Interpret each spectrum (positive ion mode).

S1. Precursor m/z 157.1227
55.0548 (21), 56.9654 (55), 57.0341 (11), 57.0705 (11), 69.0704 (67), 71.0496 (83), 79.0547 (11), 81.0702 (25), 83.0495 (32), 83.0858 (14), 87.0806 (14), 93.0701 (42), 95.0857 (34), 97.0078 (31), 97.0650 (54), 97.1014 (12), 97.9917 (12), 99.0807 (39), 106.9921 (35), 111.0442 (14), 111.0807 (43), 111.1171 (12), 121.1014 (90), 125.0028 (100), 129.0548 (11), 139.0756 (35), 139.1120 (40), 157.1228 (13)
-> Likely formula C9H16O2 ([M+H]+, ion C9H17O2+). Confidence 0.94. RT = 1.7 min.
Assigned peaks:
  m/z 55.0548 C4H7+ (loss of C5H10O2)
  m/z 57.0341 C3H5O+ (loss of C6H12O)
  m/z 57.0705 C4H9+ (loss of C5H8O2)
  m/z 69.0704 C5H9+ (loss of C4H8O2)
  m/z 71.0496 C4H7O+ (loss of C5H10O)
  m/z 79.0547 C6H7+ (loss of C3H10O2)
  m/z 81.0702 C6H9+ (loss of C3H8O2)
  m/z 83.0495 C5H7O+ (loss of C4H10O)
  m/z 83.0858 C6H11+ (loss of C3H6O2)
  m/z 87.0806 C5H11O+ (loss of C4H6O)
  m/z 93.0701 C7H9+ (loss of C2H8O2)
  m/z 95.0857 C7H11+ (loss of C2H6O2)
  m/z 97.0650 C6H9O+ (loss of C3H8O)
  m/z 97.1014 C7H13+ (loss of C2H4O2)
  m/z 99.0807 C6H11O+ (loss of C3H6O)
  m/z 111.0807 C7H11O+ (loss of C2H6O)
  m/z 111.1171 C8H15+ (loss of CH2O2)
  m/z 139.1120 C9H15O+ (loss of H2O)
  m/z 157.1228 C9H17O2+ precursor

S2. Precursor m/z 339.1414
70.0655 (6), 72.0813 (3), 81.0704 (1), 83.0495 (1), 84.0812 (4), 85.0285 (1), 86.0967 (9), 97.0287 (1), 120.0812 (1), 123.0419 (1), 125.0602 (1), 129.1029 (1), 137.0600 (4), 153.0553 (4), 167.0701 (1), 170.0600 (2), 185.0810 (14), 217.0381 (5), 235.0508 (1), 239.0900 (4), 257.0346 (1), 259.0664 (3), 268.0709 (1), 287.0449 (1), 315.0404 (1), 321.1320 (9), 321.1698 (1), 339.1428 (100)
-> Formula candidates: C13H27N2O4S2+ (score 0.10, explains 76%). Mass differences fit H2O to 321.1320. By mass alone: 120.0812 C8H10N+, 86.0967 C5H12N+, 85.0285 C4H5O2+, 84.0812 C5H10N+, 81.0704 C6H9+, 72.0813 C4H10N+, 70.0655 C4H8N+. RT = 1.7 min

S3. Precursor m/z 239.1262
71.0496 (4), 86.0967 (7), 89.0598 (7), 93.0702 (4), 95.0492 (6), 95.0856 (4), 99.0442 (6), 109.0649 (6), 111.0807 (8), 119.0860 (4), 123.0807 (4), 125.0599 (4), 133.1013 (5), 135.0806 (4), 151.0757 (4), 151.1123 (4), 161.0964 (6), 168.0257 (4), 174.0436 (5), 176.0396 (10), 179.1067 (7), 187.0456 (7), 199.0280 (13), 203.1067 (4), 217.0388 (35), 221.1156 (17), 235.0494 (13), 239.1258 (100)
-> Mass differences fit H2O to 221.1156, 2 H2O to 203.1067. By mass alone: 95.0856 C7H11+, 93.0702 C7H9+, 89.0598 C4H9O2+, 86.0967 C5H12N+. RT = 1.7 min

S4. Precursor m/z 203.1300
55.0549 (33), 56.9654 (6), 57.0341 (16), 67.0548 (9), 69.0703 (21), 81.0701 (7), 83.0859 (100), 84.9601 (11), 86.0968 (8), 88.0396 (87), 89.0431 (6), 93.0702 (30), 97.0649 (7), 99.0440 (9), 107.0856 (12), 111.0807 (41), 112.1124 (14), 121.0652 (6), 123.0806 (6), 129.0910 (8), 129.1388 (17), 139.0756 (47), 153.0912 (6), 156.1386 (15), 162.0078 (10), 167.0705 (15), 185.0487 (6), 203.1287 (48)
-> By mass alone: 129.1388 C7H17N2+, 112.1124 C7H14N+, 86.0968 C5H12N+, 83.0859 C6H11+, 81.0701 C6H9+, 69.0703 C5H9+, 67.0548 C5H7+, 57.0341 C3H5O+, 55.0549 C4H7+. RT = 1.8 min

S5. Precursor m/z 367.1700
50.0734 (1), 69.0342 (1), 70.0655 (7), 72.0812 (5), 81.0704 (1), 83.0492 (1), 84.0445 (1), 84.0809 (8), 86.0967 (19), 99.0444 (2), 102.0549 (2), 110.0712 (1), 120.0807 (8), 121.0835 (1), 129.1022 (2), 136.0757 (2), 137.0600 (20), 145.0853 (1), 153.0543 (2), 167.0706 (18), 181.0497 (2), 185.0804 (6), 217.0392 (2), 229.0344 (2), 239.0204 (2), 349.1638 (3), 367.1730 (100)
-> Formula candidates: C14H27N2O9+ (score 0.20, explains 85%). By mass alone: 120.0807 C8H10N+, 102.0549 C4H8NO2+, 86.0967 C5H12N+, 84.0809 C5H10N+, 84.0445 C4H6NO+, 81.0704 C6H9+, 72.0812 C4H10N+, 70.0655 C4H8N+, 69.0342 C4H5O+. RT = 1.8 min

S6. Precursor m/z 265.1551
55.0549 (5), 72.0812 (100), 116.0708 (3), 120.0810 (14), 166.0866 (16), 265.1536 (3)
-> [M+H]+ of C14H20N2O3; probably Valylphenylalanine, CC(C)C(N)C(=O)NC(Cc1ccccc1)C(=O)O or a near isomer. Confidence 0.77. RT = 1.8 min.
Chance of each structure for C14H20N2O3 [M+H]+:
  Valylphenylalanine, CC(C)C(N)C(=O)NC(Cc1ccccc1)C(=O)O, p=0.77
  not listed, p=0.23
Assigned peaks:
  m/z 55.0549 C4H7+
  m/z 72.0812 C4H10N+ (loss of C10H11NO3)
  m/z 120.0810 C8H10N+ (loss of C6H11NO3)
  m/z 166.0866 C9H12NO2+ (loss of C5H9NO)
  m/z 265.1536 C14H21N2O3+ precursor

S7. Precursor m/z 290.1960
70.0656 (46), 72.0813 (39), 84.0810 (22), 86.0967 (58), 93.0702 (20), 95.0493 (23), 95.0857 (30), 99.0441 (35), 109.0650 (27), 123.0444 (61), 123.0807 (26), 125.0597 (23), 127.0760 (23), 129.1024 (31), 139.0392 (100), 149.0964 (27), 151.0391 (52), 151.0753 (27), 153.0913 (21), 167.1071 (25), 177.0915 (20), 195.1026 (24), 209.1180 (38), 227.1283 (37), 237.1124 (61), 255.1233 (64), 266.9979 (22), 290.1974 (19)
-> Likely formula C14H27NO5 ([M+H]+, ion C14H28NO5+). A better scan would help confirm this. Confidence 0.72. RT = 1.8 min.
Assigned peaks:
  m/z 70.0656 C4H8N+
  m/z 72.0813 C4H10N+
  m/z 84.0810 C5H10N+
  m/z 86.0967 C5H12N+
  m/z 93.0702 C7H9+ (loss of C7H19NO5)
  m/z 95.0493 C6H7O+ (loss of C8H21NO4)
  m/z 95.0857 C7H11+ (loss of C7H17NO5)
  m/z 99.0441 C5H7O2+ (loss of C9H21NO3)
  m/z 109.0650 C7H9O+ (loss of C7H19NO4)
  m/z 123.0444 C7H7O2+ (loss of C7H21NO3)
  m/z 125.0597 C7H9O2+ (loss of C7H19NO3)
  m/z 127.0760 C7H11O2+ (loss of C7H17NO3)
  m/z 139.0392 C7H7O3+ (loss of C7H21NO2)
  m/z 149.0964 C10H13O+ (loss of C4H15NO4)
  m/z 151.0391 C8H7O3+ (loss of C6H21NO2)
  m/z 151.0753 C9H11O2+ (loss of C5H17NO3)
  m/z 153.0913 C9H13O2+ (loss of C5H15NO3)
  m/z 177.0915 C11H13O2+ (loss of C3H15NO3)
  m/z 195.1026 C11H15O3+ (loss of C3H13NO2)
  m/z 209.1180 C12H17O3+ (loss of C2H11NO2)
  m/z 227.1283 C12H19O4+ (loss of C2H9NO)
  m/z 290.1974 C14H28NO5+ precursor

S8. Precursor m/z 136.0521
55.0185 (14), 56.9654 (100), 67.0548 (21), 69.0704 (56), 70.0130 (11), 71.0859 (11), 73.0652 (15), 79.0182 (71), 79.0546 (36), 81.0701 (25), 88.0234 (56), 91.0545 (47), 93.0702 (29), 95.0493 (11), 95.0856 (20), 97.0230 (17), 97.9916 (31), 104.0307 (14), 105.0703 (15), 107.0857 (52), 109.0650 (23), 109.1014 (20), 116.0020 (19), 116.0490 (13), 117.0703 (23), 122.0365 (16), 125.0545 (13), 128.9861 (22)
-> By mass alone: 91.0545 C7H7+, 79.0546 C6H7+, 79.0182 C5H3O+, 71.0859 C5H11+, 69.0704 C5H9+, 67.0548 C5H7+, 55.0185 C3H3O+. RT = 1.8 min

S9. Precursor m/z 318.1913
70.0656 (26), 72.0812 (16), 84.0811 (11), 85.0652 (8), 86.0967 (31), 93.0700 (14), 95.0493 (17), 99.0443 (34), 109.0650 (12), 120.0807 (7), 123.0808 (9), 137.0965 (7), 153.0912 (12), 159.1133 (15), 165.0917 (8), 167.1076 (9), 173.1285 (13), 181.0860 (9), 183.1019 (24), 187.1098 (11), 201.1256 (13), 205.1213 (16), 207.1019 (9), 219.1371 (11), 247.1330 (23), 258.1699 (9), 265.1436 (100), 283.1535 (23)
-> Ion formula C15H28NO6+; adduct and structure open. A better scan would help confirm this. Confidence 0.91. RT = 1.9 min.
Assigned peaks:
  m/z 85.0652 C5H9O+
  m/z 93.0700 C7H9+
  m/z 95.0493 C6H7O+
  m/z 99.0443 C5H7O2+
  m/z 109.0650 C7H9O+
  m/z 137.0965 C9H13O+ (loss of C6H15NO5)
  m/z 153.0912 C9H13O2+ (loss of C6H15NO4)
  m/z 165.0917 C10H13O2+ (loss of C5H15NO4)
  m/z 167.1076 C10H15O2+ (loss of C5H13NO4)
  m/z 183.1019 C10H15O3+ (loss of C5H13NO3)
  m/z 205.1213 C13H17O2+ (loss of C2H11NO4)
  m/z 207.1019 C12H15O3+ (loss of C3H13NO3)
  m/z 219.1371 C14H19O2+ (loss of CH9NO4)
  m/z 247.1330 C15H19O3+ (loss of H9NO3)
  m/z 258.1699 C13H24NO4+ (loss of C2H4O2)
  m/z 265.1436 C15H21O4+ (loss of 2 H2O + NH3)
  m/z 283.1535 C15H23O5+ (loss of H2O + NH3)

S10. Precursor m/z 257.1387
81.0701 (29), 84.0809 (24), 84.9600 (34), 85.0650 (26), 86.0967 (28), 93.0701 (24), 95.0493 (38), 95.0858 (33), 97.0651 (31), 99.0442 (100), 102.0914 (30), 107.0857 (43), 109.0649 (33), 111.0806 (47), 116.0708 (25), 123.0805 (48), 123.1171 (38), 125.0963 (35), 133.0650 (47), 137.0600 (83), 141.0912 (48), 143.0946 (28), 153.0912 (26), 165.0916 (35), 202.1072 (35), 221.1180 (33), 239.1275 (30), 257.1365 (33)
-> Mass differences fit H2O to 239.1275, 2 H2O to 221.1180, C6H10O4 to 111.0806, C6H10O5 to 95.0858. By mass alone: 123.1171 C9H15+, 107.0857 C8H11+, 95.0858 C7H11+, 93.0701 C7H9+, 86.0967 C5H12N+, 84.0809 C5H10N+, 81.0701 C6H9+. RT = 1.9 min

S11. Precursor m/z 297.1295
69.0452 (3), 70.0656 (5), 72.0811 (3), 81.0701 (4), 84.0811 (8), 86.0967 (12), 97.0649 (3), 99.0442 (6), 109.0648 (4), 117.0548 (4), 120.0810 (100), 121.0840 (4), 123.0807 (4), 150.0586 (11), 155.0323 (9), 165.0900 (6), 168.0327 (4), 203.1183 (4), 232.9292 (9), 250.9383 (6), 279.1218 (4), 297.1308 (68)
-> By mass alone: 86.0967 C5H12N+, 84.0811 C5H10N+, 70.0656 C4H8N+. RT = 1.9 min

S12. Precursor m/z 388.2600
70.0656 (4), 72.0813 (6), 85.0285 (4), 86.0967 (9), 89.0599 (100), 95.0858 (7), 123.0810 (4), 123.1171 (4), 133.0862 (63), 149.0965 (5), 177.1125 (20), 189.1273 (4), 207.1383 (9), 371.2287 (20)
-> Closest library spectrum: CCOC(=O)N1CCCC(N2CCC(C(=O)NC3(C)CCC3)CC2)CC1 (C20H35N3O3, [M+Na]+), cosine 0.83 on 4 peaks; too weak to name it. By mass alone: 95.0858 C7H11+, 89.0599 C4H9O2+, 86.0967 C5H12N+, 72.0813 C4H10N+. RT = 1.9 min

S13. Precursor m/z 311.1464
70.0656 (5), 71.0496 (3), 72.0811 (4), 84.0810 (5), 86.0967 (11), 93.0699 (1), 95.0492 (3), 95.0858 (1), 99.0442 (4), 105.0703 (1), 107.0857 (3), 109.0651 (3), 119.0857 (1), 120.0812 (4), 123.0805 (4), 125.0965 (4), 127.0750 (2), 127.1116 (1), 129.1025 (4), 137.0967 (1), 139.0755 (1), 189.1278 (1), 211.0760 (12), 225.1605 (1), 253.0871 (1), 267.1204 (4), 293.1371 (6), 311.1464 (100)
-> Mass differences fit H2O to 293.1371. By mass alone: 120.0812 C8H10N+, 119.0857 C9H11+, 107.0857 C8H11+, 105.0703 C8H9+, 95.0858 C7H11+, 93.0699 C7H9+, 86.0967 C5H12N+, 84.0810 C5H10N+, 72.0811 C4H10N+, 70.0656 C4H8N+. RT = 1.9 min

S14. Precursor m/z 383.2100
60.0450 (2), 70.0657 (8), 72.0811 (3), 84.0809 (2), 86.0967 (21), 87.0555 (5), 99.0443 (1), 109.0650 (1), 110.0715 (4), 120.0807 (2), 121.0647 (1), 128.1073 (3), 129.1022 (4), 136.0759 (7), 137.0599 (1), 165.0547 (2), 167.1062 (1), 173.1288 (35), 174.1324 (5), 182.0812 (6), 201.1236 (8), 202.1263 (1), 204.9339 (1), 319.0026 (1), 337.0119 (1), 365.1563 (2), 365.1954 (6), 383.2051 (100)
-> By mass alone: 87.0555 C3H7N2O+, 86.0967 C5H12N+, 84.0809 C5H10N+, 72.0811 C4H10N+, 70.0657 C4H8N+. RT = 1.9 min

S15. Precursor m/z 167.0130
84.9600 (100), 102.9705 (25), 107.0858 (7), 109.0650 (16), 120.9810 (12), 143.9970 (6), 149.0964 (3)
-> Reads as inorganic or metal-containing ion. Confidence 0.80. RT = 1.9 min

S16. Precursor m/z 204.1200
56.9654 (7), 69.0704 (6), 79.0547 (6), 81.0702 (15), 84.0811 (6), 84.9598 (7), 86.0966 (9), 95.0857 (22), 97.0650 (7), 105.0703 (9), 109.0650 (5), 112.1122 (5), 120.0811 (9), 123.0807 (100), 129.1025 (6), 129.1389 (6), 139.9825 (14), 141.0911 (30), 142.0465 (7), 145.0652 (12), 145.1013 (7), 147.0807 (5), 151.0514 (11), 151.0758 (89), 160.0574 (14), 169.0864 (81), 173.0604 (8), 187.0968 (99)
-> No confident match or formula. RT = 1.9 min

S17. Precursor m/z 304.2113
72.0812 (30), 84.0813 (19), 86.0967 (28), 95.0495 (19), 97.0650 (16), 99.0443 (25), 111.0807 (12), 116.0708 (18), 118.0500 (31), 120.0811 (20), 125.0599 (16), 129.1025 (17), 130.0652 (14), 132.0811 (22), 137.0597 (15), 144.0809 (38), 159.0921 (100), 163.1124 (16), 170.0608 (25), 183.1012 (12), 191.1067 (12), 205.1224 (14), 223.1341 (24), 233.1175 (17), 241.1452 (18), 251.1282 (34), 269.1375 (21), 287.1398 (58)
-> Ion formula C15H30NO5+; adduct and structure open. A better scan would help confirm this. Confidence 0.92. RT = 1.9 min.
Assigned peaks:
  m/z 72.0812 C4H10N+
  m/z 84.0813 C5H10N+
  m/z 86.0967 C5H12N+
  m/z 95.0495 C6H7O+
  m/z 97.0650 C6H9O+
  m/z 99.0443 C5H7O2+
  m/z 111.0807 C7H11O+ (loss of C8H19NO4)
  m/z 116.0708 C5H10NO2+ (loss of C10H20O3)
  m/z 118.0500 C4H8NO3+ (loss of C11H22O2)
  m/z 120.0811 C8H10N+ (loss of C7H20O5)
  m/z 125.0599 C7H9O2+ (loss of C8H21NO3)
  m/z 130.0652 C9H8N+ (loss of C6H22O5)
  m/z 132.0811 C9H10N+ (loss of C6H20O5)
  m/z 137.0597 C8H9O2+ (loss of C7H21NO3)
  m/z 144.0809 C10H10N+ (loss of C5H20O5)
  m/z 163.1124 C11H15O+ (loss of C4H15NO4)
  m/z 191.1067 C12H15O2+ (loss of C3H15NO3)
  m/z 205.1224 C13H17O2+ (loss of C2H13NO3)
  m/z 223.1341 C13H19O3+ (loss of C2H11NO2)
  m/z 241.1452 C13H21O4+ (loss of C2H9NO)

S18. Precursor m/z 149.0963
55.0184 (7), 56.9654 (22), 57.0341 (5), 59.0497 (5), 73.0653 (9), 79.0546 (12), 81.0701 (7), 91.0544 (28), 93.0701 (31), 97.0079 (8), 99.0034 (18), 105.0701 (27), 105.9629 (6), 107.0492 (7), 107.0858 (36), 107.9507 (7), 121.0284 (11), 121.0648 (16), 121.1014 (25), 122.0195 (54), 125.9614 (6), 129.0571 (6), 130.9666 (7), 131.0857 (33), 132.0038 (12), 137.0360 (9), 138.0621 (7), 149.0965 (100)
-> Ion formula C10H13O+; adduct and structure open. Confidence 1.00. RT = 1.9 min.
Assigned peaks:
  m/z 55.0184 C3H3O+ (loss of C7H10)
  m/z 57.0341 C3H5O+ (loss of C7H8)
  m/z 59.0497 C3H7O+ (loss of C7H6)
  m/z 73.0653 C4H9O+ (loss of C6H4)
  m/z 79.0546 C6H7+ (loss of C4H6O)
  m/z 81.0701 C6H9+ (loss of C4H4O)
  m/z 91.0544 C7H7+ (loss of C3H6O)
  m/z 93.0701 C7H9+ (loss of C3H4O)
  m/z 105.0701 C8H9+ (loss of C2H4O)
  m/z 107.0492 C7H7O+ (loss of C3H6)
  m/z 107.0858 C8H11+ (loss of C2H2O)
  m/z 121.0648 C8H9O+ (loss of C2H4)
  m/z 131.0857 C10H11+ (loss of H2O)
  m/z 149.0965 C10H13O+ precursor

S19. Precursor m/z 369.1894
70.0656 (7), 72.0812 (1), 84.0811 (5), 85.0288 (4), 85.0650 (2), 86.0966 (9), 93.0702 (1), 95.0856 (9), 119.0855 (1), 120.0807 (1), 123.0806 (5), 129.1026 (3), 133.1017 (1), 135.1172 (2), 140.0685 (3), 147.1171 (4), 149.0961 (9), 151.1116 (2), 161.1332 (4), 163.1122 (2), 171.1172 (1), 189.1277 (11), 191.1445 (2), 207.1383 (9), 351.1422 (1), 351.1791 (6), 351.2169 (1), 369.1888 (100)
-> Formula candidates: C14H29N2O9+ (score 0.08, explains 93%). Mass differences fit H2O to 351.1791, C6H10O5 to 207.1383, C6H12O6 to 189.1277. By mass alone: 171.1172 C13H15+, 161.1332 C12H17+, 147.1171 C11H15+, 135.1172 C10H15+, 120.0807 C8H10N+, 119.0855 C9H11+, 95.0856 C7H11+, 93.0702 C7H9+, 86.0966 C5H12N+, 85.0288 C4H5O2+, 84.0811 C5H10N+, 72.0812 C4H10N+, 70.0656 C4H8N+. RT = 1.9 min

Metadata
Organism: Homo sapiens
Mass spectrometer: Q Exactive
Preparation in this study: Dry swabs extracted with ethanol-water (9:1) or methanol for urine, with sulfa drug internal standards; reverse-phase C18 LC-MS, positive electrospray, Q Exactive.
Sample metadata: method: C18 positive ESI, Q Exactive; material: vagina; clinical group: healthy; extract: ethanol-water (9:1)
Data set: Amerindians UrbanizationGradient
